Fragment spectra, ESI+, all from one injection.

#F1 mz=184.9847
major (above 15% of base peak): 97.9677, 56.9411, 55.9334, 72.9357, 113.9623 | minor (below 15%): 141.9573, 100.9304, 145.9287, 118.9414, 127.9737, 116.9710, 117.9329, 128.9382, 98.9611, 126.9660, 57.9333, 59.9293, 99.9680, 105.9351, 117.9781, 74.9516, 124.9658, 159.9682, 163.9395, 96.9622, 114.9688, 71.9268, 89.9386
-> Reads as inorganic or metal-containing ion. RT = 0.3 min

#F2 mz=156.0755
major (above 15% of base peak): 110.0699 [C5H8N3+ (CH2O2 lost)], 89.0964, 72.9360, 55.9328 | minor (below 15%): 83.0595 [C4H7N2+ (C2H3NO2 lost)], 68.9814, 93.0436 [C5H5N2+ (CH5NO2 lost)], 56.0486 [C3H6N+], 116.9758, 81.0441 [C4H5N2+ (C2H5NO2 lost)], 128.0171, 68.0154, 78.9962, 66.0178, 95.0601 [C5H7N2+ (CH3NO2 lost)], 110.0064, 156.0741 [precursor], 106.9900, 72.9855, 63.0019, 82.0137, 70.9784, 71.9278, 89.9386
-> Tentatively histidine, NC(Cc1c[nH]cn1)C(=O)O (C6H9N3O2, [M+H]+). Class: Carboxylic acids and derivatives. RT = 0.4 min.
Ranked candidates for C6H9N3O2 [M+H]+: 0.59 histidine, NC(Cc1c[nH]cn1)C(=O)O; 0.04 [2-amino-2-(1H-imidazol-5-yl)ethyl] formate, NC(COC=O)c1cnc[nH]1; 0.03 2-amino-3-(2H-imidazol-2-yl)propanoic acid, NC(CC1N=CC=N1)C(=O)O; 0.34 other

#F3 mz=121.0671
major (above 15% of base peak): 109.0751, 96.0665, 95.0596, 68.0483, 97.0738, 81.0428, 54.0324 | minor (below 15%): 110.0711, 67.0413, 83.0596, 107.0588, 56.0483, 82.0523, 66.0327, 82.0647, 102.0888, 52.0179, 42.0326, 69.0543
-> No annotation. RT = 0.4 min

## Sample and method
Instrument: impact II
Preparation in this study: 10 mg tissue extracted with acetonitrile:methanol:water 2:2:1, dried, resuspended in acetonitrile-water 1:1; RP C18 UHPLC (BEH C18) on Bruker Impact II QTOF, positive mode.
Sample metadata: run type: pooled QC
Title: Analysis of dietary 13C6 isotope tracing through untargeted metabolomics - Reversephasepositive part
